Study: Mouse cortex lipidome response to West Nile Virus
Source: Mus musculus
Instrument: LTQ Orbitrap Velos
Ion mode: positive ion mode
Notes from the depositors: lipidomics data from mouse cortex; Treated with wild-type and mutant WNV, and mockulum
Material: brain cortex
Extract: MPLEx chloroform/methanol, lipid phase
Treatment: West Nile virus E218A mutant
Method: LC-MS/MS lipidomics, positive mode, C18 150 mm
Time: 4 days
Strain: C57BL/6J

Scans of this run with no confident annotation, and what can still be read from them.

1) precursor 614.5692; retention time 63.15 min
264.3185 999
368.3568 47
Best ion formula, uncertain: C37H76NO5+. This scan alone may not settle the call. Some main peaks are unassigned, so the spectrum may be mixed.

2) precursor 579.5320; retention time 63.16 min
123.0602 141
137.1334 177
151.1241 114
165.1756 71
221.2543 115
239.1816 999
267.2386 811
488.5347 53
The ion is C37H71O4+. This scan alone may not settle the call.

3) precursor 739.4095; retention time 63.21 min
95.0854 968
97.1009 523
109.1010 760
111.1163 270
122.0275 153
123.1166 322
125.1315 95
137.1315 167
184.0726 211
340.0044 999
Fragments with one fitting formula: 123.1166 C9H15+, 111.1163 C8H15+, 109.1010 C8H13+, 97.1009 C7H13+, 95.0854 C7H11+. Formula: undetermined. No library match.

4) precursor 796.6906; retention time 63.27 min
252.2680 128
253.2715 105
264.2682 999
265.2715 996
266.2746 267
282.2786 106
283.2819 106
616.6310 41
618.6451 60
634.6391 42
Best ion formula, uncertain: C48H92NO7+. The selected precursor is its M+2 isotope peak.

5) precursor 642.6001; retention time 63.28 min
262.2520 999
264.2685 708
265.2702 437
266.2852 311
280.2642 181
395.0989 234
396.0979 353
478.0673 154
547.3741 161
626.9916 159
Best ion formula, uncertain: C39H80NO5+. This scan alone may not settle the call.

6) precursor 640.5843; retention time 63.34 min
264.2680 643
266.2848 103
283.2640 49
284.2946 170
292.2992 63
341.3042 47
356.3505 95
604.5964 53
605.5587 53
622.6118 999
Best ion formula, uncertain: C39H78NO5+.

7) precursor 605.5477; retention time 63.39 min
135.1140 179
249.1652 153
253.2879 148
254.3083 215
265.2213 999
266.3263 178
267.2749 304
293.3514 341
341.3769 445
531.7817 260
Best ion formula, uncertain: C39H73O4+.

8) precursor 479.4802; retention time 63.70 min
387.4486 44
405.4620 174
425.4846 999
Best ion formula, uncertain: C32H63O2+. This scan alone may not settle the call. Some main peaks are unassigned, so the spectrum may be mixed.

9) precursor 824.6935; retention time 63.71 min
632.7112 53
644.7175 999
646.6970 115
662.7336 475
Tentatively the lipid HexCer 43:1;O3 (C49H95NO9, [M+H-H2O]+). (p = 0.55)

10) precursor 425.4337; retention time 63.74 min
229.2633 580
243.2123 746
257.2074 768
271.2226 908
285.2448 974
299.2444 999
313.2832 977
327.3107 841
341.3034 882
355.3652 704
Best ion formula, uncertain: C28H57O2+. Some main peaks are unassigned, so the spectrum may be mixed.

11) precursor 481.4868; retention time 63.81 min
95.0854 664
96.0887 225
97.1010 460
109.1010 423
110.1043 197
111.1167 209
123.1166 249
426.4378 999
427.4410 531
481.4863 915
Fragments with one fitting formula: 123.1166 C9H15+, 111.1167 C8H15+, 109.1010 C8H13+, 97.1010 C7H13+, 95.0854 C7H11+. Formula: undetermined. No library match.

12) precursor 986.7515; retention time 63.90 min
602.5531 999
607.5287 154 C38H71O5+
968.8104 367
Best ion formula, uncertain: C59H105NO8P+. This scan alone may not settle the call. (p = 0.70)

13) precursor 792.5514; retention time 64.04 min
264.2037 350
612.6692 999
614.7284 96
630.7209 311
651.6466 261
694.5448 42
Best ion formula, uncertain: C45H79NO8P+. Some main peaks are unassigned, so the spectrum may be mixed.

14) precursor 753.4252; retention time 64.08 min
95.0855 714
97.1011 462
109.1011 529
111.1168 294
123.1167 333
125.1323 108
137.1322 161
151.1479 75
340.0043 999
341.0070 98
Fragments with one fitting formula: 151.1479 C11H19+, 137.1322 C10H17+, 125.1323 C9H17+, 123.1167 C9H15+, 111.1168 C8H15+, 109.1011 C8H13+, 97.1011 C7H13+, 95.0855 C7H11+. Formula: undetermined. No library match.

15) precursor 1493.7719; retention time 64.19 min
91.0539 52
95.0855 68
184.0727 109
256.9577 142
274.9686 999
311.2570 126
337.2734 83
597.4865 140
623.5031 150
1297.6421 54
Fragments with one fitting formula: 95.0855 C7H11+, 91.0539 C7H7+. Formula: undetermined. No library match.

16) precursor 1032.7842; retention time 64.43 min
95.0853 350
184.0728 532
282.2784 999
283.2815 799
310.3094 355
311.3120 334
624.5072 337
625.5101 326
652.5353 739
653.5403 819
Best ion formula, uncertain: C61H109NO9P+. The selected precursor is its M+2 isotope peak. (p = 0.64)

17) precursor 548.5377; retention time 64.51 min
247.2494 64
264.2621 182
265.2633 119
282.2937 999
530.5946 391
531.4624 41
The ion is C36H70NO2+. This scan alone may not settle the call.

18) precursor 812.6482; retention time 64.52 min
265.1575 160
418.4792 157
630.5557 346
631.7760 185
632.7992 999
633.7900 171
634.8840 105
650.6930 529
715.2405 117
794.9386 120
The ion is C47H91NO7P+. This scan alone may not settle the call.

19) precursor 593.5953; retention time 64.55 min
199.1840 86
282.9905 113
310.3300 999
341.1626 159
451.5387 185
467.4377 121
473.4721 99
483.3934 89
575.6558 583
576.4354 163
The ion is C38H77N2O2+. This scan alone may not settle the call.

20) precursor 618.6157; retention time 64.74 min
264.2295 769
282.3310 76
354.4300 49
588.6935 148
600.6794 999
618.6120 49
The ion is C41H80NO2+. This scan alone may not settle the call. Some main peaks are unassigned, so the spectrum may be mixed.

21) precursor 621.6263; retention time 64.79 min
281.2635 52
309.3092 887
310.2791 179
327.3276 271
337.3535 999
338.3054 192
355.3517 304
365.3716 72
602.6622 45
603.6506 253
The ion is C40H81N2O2+. This scan alone may not settle the call. Some main peaks are unassigned, so the spectrum may be mixed.

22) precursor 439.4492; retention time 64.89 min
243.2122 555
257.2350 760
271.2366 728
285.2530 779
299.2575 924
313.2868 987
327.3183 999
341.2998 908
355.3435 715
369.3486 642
The ion is C29H59O2+. This scan alone may not settle the call. Some main peaks are unassigned, so the spectrum may be mixed.

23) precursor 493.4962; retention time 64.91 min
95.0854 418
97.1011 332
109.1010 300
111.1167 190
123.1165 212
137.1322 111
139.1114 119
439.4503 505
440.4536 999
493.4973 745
Fragments with one fitting formula: 139.1114 C9H15O+, 137.1322 C10H17+, 123.1165 C9H15+, 111.1167 C8H15+, 109.1010 C8H13+, 97.1011 C7H13+, 95.0854 C7H11+. Formula: undetermined. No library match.

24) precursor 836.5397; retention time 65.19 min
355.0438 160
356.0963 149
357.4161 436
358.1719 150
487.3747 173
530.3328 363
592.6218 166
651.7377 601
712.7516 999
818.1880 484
The ion is C46H79NO10P+. This scan alone may not settle the call.

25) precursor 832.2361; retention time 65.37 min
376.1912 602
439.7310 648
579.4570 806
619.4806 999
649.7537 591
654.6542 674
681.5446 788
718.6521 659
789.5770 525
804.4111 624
Likely siloxane background ion. This scan alone may not settle the call. (p = 0.93)

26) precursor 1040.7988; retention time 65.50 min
576.7142 83
656.6166 999 C40H82NO5+
657.5901 44
1022.2971 46
1022.9882 539
Best ion formula, uncertain: C63H111NO8P+. Another ion of the same compound would help confirm this. (p = 0.53)

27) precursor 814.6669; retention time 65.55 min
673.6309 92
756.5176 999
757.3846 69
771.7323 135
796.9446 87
Best ion formula, uncertain: C54H88NO4+. This scan alone may not settle the call. Some main peaks are unassigned, so the spectrum may be mixed.

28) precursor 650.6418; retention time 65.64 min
143.0955 87
169.1109 104
185.0626 108
197.0578 81
199.1234 83
201.1789 96
267.3018 130
341.3416 999 C22H45O2+
367.3310 156
633.6669 350
Best ion formula, uncertain: C42H84NO3+. (p = 0.55)

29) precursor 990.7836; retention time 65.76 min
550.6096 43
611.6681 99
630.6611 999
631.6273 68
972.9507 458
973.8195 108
Best ion formula, uncertain: C59H109NO8P+. This scan alone may not settle the call.

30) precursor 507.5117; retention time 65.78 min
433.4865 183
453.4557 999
Best ion formula, uncertain: C34H67O2+. This scan alone may not settle the call. Some main peaks are unassigned, so the spectrum may be mixed.

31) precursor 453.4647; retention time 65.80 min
95.0854 650 C7H11+
97.1010 758 C7H13+
103.0752 999 C5H11O2+
109.1010 436 C8H13+
117.0907 431 C6H13O2+
121.1009 547 C9H13+
125.0958 452 C8H13O+
135.1165 601 C10H15+
139.1114 469 C9H15O+
149.1321 527 C11H17+
[M+H]+ of C30H60O2; a weak lead is methyl nonacosanoate, CCCCCCCCCCCCCCCCCCCCCCCCCCCCC(=O)OC or something close to it. (p = 0.51).
Candidates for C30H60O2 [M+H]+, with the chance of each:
methyl nonacosanoate, CCCCCCCCCCCCCCCCCCCCCCCCCCCCC(=O)OC 0.37
ethyl octacosanoate, CCCCCCCCCCCCCCCCCCCCCCCCCCCC(=O)OCC 0.06
Octyl docosanoate, CCCCCCCCCCCCCCCCCCCCCC(=O)OCCCCCCCC 0.04
something else 0.53

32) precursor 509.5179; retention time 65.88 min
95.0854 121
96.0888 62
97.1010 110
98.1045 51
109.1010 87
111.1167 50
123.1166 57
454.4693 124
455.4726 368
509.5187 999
Fragments with one fitting formula: 123.1166 C9H15+, 111.1167 C8H15+, 109.1010 C8H13+, 97.1010 C7H13+, 95.0854 C7H11+. Formula: undetermined. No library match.

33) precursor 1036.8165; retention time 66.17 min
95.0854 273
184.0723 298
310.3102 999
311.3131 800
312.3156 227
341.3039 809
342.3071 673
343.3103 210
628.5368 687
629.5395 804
Fragments with one fitting formula: 95.0854 C7H11+. Formula: undetermined. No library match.

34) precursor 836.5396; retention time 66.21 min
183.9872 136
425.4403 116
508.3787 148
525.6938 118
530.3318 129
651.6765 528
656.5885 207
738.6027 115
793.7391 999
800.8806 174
The ion is C46H79NO10P+. This scan alone may not settle the call.
